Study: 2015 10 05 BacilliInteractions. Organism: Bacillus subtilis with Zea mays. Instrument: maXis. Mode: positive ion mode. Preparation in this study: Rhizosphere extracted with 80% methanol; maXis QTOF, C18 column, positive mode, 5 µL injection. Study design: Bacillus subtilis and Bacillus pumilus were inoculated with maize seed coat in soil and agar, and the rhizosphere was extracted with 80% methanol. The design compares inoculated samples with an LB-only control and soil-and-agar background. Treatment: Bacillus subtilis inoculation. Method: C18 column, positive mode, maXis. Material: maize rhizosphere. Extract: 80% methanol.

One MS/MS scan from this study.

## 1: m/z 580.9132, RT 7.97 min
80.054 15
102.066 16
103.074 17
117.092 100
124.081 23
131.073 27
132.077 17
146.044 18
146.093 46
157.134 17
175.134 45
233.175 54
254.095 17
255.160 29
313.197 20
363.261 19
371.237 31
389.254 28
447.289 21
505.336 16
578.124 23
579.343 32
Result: Low-mass fragments fit 117.092 C6H13O2+, 102.066 C3H8N3O+. No confident formula. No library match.
